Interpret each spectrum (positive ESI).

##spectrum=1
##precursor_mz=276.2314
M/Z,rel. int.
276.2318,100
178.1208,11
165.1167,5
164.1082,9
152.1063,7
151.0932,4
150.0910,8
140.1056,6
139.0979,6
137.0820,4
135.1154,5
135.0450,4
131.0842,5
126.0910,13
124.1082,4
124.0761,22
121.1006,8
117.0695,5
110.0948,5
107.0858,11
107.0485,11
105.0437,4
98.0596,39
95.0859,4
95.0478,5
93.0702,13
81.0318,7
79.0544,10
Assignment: Tentatively the lipid FA 14:3 amide of pyrrolidine (C18H29NO, [M+H]+). (p = 0.75). RT = 7.7 min.
Fragment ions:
- 276.2318 = precursor
- 178.1208 = C11H16NO+ (C7H14 lost)
- 152.1063 = C9H14NO+
- 150.0910 = C9H12NO+
- 140.1056 = C8H14NO+
- 137.0820 = C8H11NO+•
- 135.1154 = C10H15+
- 131.0842 = C10H11+
- 126.0910 = C7H12NO+
- 124.0761 = C7H10NO+
- 121.1006 = C9H13+
- 117.0695 = C9H9+
- 107.0858 = C8H11+
- 107.0485 = C7H7O+
- 98.0596 = C5H8NO+
- 95.0859 = C7H11+
- 95.0478 = C6H7O+
- 93.0702 = C7H9+
- 79.0544 = C6H7+

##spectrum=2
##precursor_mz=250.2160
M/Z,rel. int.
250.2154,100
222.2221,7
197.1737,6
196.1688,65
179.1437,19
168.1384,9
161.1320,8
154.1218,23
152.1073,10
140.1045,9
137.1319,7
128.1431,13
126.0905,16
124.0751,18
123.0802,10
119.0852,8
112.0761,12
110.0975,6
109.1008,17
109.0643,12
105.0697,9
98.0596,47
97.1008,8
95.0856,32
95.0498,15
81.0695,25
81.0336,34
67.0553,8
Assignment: Likely the lipid FA 12:3 amide of isobutylamine (C16H27NO, [M+H]+). (p = 0.79). RT = 7.6 min.
Fragment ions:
- 250.2154 = precursor
- 196.1688 = C12H22NO+ (C4H6 lost)
- 168.1384 = C10H18NO+ (C6H10 lost)
- 161.1320 = C12H17+ (C4H11NO lost)
- 154.1218 = C9H16NO+ (C7H12 lost)
- 152.1073 = C9H14NO+ (C7H14 lost)
- 137.1319 = C10H17+
- 128.1431 = C8H18N+
- 126.0905 = C7H12NO+
- 124.0751 = C7H10NO+
- 123.0802 = C8H11O+
- 119.0852 = C9H11+
- 112.0761 = C6H10NO+
- 109.1008 = C8H13+
- 109.0643 = C7H9O+
- 105.0697 = C8H9+
- 98.0596 = C5H8NO+
- 97.1008 = C7H13+
- 95.0856 = C7H11+
- 81.0695 = C6H9+
- 81.0336 = C5H5O+

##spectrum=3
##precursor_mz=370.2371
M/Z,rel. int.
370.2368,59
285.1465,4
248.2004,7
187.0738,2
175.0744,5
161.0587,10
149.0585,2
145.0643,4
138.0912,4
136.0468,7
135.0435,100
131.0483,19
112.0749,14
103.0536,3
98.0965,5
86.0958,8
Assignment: Tentatively O=C(C=CCCCCCCC=Cc1ccc2c(c1)OCO2)N1CCCCC1 (C23H31NO3, [M+H]+). Likely class: Benzodioxoles. (p = 0.59). RT = 7.8 min.
Chance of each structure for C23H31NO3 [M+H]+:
- O=C(C=CCCCCCCC=Cc1ccc2c(c1)OCO2)N1CCCCC1 0.59
- none of these 0.41
Fragment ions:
- 370.2368 = precursor
- 248.2004 = C16H26NO+
- 175.0744 = C11H11O2+
- 161.0587 = C10H9O2+
- 138.0912 = C8H12NO+
- 131.0483 = C9H7O+
- 112.0749 = C6H10NO+
- 98.0965 = C6H12N+
- 86.0958 = C5H12N+

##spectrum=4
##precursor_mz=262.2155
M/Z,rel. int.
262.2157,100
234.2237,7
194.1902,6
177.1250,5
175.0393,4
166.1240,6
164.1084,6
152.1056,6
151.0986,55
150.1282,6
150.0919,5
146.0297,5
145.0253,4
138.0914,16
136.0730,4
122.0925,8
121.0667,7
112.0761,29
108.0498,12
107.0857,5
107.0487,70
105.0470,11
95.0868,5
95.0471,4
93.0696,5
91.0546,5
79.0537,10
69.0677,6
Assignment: Fragments with one fitting formula: 138.0914 C8H12NO+, 107.0857 C8H11+, 107.0487 C7H7O+, 93.0696 C7H9+, 91.0546 C7H7+, 79.0537 C6H7+. RT = 7.6 min

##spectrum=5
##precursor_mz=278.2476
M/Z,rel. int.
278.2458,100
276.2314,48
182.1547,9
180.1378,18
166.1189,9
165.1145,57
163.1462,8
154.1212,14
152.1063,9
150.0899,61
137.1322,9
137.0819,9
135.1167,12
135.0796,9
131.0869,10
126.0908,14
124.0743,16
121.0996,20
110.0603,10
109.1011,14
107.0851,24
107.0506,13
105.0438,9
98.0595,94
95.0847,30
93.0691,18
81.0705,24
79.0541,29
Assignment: Tentatively the lipid FA 14:3 amide of isobutylamine (C18H31NO, [M+H]+). (p = 0.60). RT = 7.8 min.
Fragment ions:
- 278.2458 = precursor
- 180.1378 = C11H18NO+ (C7H14 lost)
- 165.1145 = C10H15NO+•
- 154.1212 = C9H16NO+
- 152.1063 = C9H14NO+
- 150.0899 = C9H12NO+
- 137.1322 = C10H17+
- 135.1167 = C10H15+
- 135.0796 = C9H11O+
- 126.0908 = C7H12NO+
- 124.0743 = C7H10NO+
- 121.0996 = C9H13+
- 110.0603 = C6H8NO+
- 109.1011 = C8H13+
- 107.0851 = C8H11+
- 98.0595 = C5H8NO+
- 95.0847 = C7H11+
- 93.0691 = C7H9+
- 81.0705 = C6H9+
- 79.0541 = C6H7+

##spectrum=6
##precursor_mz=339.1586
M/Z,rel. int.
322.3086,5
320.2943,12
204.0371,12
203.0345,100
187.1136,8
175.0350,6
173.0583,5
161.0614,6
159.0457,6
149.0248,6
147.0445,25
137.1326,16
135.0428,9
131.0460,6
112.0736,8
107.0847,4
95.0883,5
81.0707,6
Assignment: Ion formula C21H23O4+; adduct and structure open. RT = 7.7 min

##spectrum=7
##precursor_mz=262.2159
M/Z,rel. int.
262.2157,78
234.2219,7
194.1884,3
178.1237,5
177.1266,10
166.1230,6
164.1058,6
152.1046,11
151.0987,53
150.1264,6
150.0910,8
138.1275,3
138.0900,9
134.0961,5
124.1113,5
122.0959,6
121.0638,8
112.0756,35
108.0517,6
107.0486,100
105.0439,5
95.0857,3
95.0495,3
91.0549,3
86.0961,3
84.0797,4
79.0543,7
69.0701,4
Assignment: Tentatively the lipid FA 12:3 amide of piperidine (C17H27NO, [M+H]+). (p = 0.82). RT = 7.6 min.
Fragment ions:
- 262.2157 = precursor
- 177.1266 = C12H17O+ (C5H11N lost)
- 164.1058 = C10H14NO+ (C7H14 lost)
- 151.0987 = C9H13NO+•
- 150.1264 = C10H16N+
- 150.0910 = C9H12NO+
- 138.0900 = C8H12NO+
- 134.0961 = C9H12N+
- 124.1113 = C8H14N+
- 122.0959 = C8H12N+
- 121.0638 = C8H9O+
- 112.0756 = C6H10NO+
- 107.0486 = C7H7O+
- 79.0543 = C6H7+
- 69.0701 = C5H9+

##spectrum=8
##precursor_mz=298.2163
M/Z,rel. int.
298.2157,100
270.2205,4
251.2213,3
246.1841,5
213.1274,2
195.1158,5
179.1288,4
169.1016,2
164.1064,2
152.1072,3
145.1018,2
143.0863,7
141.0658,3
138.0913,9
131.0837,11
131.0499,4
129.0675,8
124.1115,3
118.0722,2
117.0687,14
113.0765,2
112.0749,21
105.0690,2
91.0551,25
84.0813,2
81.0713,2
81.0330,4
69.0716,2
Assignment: Losses from the precursor: CO to 270.2205. Fragments with one fitting formula: 164.1064 C10H14NO+, 152.1072 C9H14NO+, 138.0913 C8H12NO+, 124.1115 C8H14N+, 117.0687 C9H9+, 105.0690 C8H9+. RT = 7.5 min

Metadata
Source given for the study: food metagenome
MS platform: maXis
Preparation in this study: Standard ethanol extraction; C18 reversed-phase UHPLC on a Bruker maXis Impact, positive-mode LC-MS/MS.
Extract: ethanol
Method: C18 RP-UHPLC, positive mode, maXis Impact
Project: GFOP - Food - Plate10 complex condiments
Tags: Global FoodOmics, GFOP, food, complex, condiment, metabolome
